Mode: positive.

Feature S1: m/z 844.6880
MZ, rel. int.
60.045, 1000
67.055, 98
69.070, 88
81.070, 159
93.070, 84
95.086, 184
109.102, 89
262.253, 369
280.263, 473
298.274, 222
Fragments with one fitting formula: 109.102 C8H13+, 95.086 C7H11+, 93.070 C7H9+, 81.070 C6H9+, 69.070 C5H9+, 67.055 C5H7+, 60.045 C2H6NO+. Observed at 467 s.

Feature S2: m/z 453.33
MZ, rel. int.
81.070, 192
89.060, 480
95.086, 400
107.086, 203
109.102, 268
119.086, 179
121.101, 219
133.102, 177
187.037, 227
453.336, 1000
Fragments with one fitting formula: 133.102 C10H13+, 121.101 C9H13+, 119.086 C9H11+, 109.102 C8H13+, 107.086 C8H11+, 95.086 C7H11+, 89.060 C4H9O2+, 81.070 C6H9+. Often a marker: 89.060 (polyethylene glycol unit); isomers are possible. Observed at 470 s.

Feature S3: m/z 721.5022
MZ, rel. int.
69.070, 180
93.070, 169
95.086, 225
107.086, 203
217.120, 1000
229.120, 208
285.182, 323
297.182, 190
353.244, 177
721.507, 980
Fragments with one fitting formula: 107.086 C8H11+, 95.086 C7H11+, 93.070 C7H9+, 69.070 C5H9+. Observed at 468 s.

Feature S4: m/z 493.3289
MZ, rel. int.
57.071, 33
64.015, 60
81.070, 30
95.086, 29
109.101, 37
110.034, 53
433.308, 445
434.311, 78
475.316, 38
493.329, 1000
Fragments with one fitting formula: 109.101 C8H13+, 95.086 C7H11+, 81.070 C6H9+. Observed at 464 s.

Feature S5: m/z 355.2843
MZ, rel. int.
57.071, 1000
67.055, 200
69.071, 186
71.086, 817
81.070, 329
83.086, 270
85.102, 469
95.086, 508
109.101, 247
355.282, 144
Fragments with one fitting formula: 109.101 C8H13+, 95.086 C7H11+, 85.102 C6H13+, 83.086 C6H11+, 81.070 C6H9+, 71.086 C5H11+, 69.071 C5H9+, 67.055 C5H7+. Observed at 471 s.

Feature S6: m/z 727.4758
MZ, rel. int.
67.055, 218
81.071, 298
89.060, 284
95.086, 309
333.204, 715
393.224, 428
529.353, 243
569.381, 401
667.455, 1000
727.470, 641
Fragments with one fitting formula: 95.086 C7H11+, 89.060 C4H9O2+, 81.071 C6H9+, 67.055 C5H7+. Often a marker: 89.060 (polyethylene glycol unit); isomers are possible. Observed at 469 s.

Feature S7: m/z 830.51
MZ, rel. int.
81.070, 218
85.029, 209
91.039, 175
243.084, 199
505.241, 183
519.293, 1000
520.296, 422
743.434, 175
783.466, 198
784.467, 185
Fragments with one fitting formula: 91.039 C3H7O3+, 85.029 C4H5O2+, 81.070 C6H9+. Observed at 472 s.

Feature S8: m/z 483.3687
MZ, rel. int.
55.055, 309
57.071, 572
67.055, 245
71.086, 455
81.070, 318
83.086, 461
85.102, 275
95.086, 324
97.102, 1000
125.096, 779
Fragments with one fitting formula: 125.096 C8H13O+, 97.102 C7H13+, 95.086 C7H11+, 85.102 C6H13+, 83.086 C6H11+, 81.070 C6H9+, 71.086 C5H11+, 67.055 C5H7+. Observed at 472 s.

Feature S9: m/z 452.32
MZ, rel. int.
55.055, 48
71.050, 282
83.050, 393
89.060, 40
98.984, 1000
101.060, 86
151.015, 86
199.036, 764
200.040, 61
Fragments with one fitting formula: 101.060 C5H9O2+, 83.050 C5H7O+, 71.050 C4H7O+. Observed at 474 s.

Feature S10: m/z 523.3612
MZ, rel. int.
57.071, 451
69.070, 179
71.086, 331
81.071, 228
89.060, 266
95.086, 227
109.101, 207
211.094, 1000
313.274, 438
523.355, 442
Fragments with one fitting formula: 109.101 C8H13+, 95.086 C7H11+, 89.060 C4H9O2+, 81.071 C6H9+, 71.086 C5H11+, 69.070 C5H9+. Often a marker: 89.060 (polyethylene glycol unit); isomers are possible. Observed at 469 s.

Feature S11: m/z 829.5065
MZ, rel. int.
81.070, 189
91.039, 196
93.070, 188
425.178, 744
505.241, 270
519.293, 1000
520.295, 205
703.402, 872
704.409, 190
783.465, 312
Fragments with one fitting formula: 93.070 C7H9+, 91.039 C3H7O3+, 81.070 C6H9+. Observed at 473 s.

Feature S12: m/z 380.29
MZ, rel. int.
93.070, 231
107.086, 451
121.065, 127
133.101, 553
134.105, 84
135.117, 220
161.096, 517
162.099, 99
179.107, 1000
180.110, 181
Fragments with one fitting formula: 135.117 C10H15+, 133.101 C10H13+, 121.065 C8H9O+, 107.086 C8H11+, 93.070 C7H9+. Observed at 464 s.

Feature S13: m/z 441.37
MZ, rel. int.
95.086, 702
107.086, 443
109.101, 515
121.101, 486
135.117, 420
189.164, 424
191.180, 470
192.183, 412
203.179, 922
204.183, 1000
Fragments with one fitting formula: 135.117 C10H15+, 121.101 C9H13+, 109.101 C8H13+, 107.086 C8H11+, 95.086 C7H11+. Observed at 465 s.

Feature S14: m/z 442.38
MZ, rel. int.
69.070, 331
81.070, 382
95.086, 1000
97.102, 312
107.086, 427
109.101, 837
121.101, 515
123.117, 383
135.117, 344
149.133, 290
Fragments with one fitting formula: 135.117 C10H15+, 123.117 C9H15+, 121.101 C9H13+, 109.101 C8H13+, 107.086 C8H11+, 95.086 C7H11+, 81.070 C6H9+, 69.070 C5H9+. Observed at 473 s.

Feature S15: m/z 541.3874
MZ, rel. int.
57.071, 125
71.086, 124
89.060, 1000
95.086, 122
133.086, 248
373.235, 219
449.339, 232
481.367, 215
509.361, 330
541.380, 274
Fragments with one fitting formula: 95.086 C7H11+, 89.060 C4H9O2+, 71.086 C5H11+. Often a marker: 89.060 (polyethylene glycol unit); isomers are possible. Observed at 471 s.

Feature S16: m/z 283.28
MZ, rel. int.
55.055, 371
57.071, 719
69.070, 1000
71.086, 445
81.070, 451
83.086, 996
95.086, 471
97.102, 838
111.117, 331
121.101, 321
Fragments with one fitting formula: 83.086 C6H11+, 81.070 C6H9+, 71.086 C5H11+, 69.070 C5H9+, 57.071 C4H9+, 55.055 C4H7+. Observed at 473 s.

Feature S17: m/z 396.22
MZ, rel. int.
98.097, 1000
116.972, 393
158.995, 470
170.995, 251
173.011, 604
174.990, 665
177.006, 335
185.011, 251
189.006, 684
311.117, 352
Probably not a sample metabolite as such: calcium adduct ion, CaC15H38N3O4S+. Observed at 465 s.

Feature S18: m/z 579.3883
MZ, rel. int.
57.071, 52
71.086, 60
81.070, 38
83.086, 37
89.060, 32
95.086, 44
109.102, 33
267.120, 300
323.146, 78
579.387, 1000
Fragments with one fitting formula: 109.102 C8H13+, 95.086 C7H11+, 89.060 C4H9O2+, 83.086 C6H11+, 81.070 C6H9+, 71.086 C5H11+, 57.071 C4H9+. Observed at 469 s.

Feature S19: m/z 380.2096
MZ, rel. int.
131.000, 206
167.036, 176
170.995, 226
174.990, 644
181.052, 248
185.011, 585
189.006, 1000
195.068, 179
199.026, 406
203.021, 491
Likely metal adduct ion. Observed at 468 s.

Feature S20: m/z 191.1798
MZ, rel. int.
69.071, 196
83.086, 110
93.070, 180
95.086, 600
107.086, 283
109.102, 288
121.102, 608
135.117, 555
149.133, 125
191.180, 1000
Fragments with one fitting formula: 149.133 C11H17+, 135.117 C10H15+, 121.102 C9H13+, 109.102 C8H13+, 107.086 C8H11+, 95.086 C7H11+, 93.070 C7H9+, 69.071 C5H9+. Observed at 465 s.

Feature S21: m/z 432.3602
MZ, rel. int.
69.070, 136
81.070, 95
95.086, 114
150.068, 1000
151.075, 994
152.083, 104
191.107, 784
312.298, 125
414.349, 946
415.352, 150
Fragments with one fitting formula: 95.086 C7H11+, 81.070 C6H9+, 69.070 C5H9+. Observed at 472 s.

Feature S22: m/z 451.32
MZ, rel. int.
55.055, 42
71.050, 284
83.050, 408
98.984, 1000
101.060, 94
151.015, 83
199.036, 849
Fragments with one fitting formula: 101.060 C5H9O2+, 83.050 C5H7O+, 71.050 C4H7O+. Observed at 474 s.

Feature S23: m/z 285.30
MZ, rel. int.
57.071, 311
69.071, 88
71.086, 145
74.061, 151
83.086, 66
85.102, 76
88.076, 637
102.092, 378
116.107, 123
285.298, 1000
Fragments with one fitting formula: 85.102 C6H13+, 83.086 C6H11+, 74.061 C3H8NO+, 71.086 C5H11+, 69.071 C5H9+. Observed at 470 s.

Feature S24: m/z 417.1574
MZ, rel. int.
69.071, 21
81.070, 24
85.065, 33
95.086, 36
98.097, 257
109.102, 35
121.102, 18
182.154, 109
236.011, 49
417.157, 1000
Fragments with one fitting formula: 121.102 C9H13+, 109.102 C8H13+, 98.097 C6H12N+, 95.086 C7H11+, 85.065 C5H9O+, 81.070 C6H9+, 69.071 C5H9+. Observed at 465 s.

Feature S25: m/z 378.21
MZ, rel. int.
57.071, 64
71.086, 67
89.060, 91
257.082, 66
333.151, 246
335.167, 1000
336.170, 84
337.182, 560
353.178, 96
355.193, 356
Fragments with one fitting formula: 89.060 C4H9O2+, 71.086 C5H11+. Observed at 468 s.

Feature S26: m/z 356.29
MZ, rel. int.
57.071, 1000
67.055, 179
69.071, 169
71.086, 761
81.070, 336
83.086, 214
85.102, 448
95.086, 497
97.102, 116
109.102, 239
Fragments with one fitting formula: 109.102 C8H13+, 95.086 C7H11+, 85.102 C6H13+, 83.086 C6H11+, 81.070 C6H9+, 71.086 C5H11+, 69.071 C5H9+, 67.055 C5H7+. Observed at 471 s.

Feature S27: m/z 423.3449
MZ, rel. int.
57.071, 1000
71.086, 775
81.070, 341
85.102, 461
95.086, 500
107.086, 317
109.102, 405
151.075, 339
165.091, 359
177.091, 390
Fragments with one fitting formula: 109.102 C8H13+, 107.086 C8H11+, 95.086 C7H11+, 85.102 C6H13+, 81.070 C6H9+, 71.086 C5H11+. Observed at 470 s.

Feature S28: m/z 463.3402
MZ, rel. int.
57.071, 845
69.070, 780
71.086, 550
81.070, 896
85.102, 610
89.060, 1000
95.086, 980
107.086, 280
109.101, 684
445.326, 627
Fragments with one fitting formula: 109.101 C8H13+, 95.086 C7H11+, 89.060 C4H9O2+, 85.102 C6H13+, 81.070 C6H9+, 71.086 C5H11+, 69.070 C5H9+, 57.071 C4H9+. Often a marker: 89.060 (polyethylene glycol unit); isomers are possible. Observed at 471 s.

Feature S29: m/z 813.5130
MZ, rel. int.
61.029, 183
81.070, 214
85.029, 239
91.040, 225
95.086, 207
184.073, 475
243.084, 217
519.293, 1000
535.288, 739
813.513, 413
Fragments with one fitting formula: 95.086 C7H11+, 91.040 C3H7O3+, 85.029 C4H5O2+, 81.070 C6H9+. Observed at 472 s.

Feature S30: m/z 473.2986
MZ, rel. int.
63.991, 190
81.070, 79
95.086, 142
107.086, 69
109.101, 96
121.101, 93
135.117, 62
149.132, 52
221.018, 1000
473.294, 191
Fragments with one fitting formula: 149.132 C11H17+, 135.117 C10H15+, 121.101 C9H13+, 109.101 C8H13+, 107.086 C8H11+, 95.086 C7H11+, 81.070 C6H9+. Observed at 474 s.

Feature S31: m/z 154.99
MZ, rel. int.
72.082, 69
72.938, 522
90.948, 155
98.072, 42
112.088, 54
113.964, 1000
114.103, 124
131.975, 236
Likely inorganic or metal-containing ion. Observed at 475 s.

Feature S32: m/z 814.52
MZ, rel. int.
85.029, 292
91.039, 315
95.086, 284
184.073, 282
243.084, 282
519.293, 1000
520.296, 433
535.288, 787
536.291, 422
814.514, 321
Fragments with one fitting formula: 95.086 C7H11+, 91.039 C3H7O3+, 85.029 C4H5O2+. Observed at 473 s.

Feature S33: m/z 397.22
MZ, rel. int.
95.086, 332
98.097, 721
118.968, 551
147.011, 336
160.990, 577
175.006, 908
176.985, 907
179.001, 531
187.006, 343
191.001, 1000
Fragments with one fitting formula: 98.097 C6H12N+, 95.086 C7H11+. Observed at 464 s.

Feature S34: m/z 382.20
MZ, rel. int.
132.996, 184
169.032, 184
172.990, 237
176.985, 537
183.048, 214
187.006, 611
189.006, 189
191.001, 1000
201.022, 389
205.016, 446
Unknown. Observed at 468 s.

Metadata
Organism: Euphorbiaceae
Instrument: Q-Exactive Plus
Preparation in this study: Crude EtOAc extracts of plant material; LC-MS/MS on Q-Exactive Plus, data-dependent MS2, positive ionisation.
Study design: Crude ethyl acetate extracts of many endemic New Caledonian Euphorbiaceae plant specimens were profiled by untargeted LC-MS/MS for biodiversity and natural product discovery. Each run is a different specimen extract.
Extract: ethyl acetate
Material: plant crude extract
Setting: New Caledonia
Method: Q-Exactive Plus, ddMS2, positive mode
Study: New Caledonian Euphorbiaceae part2
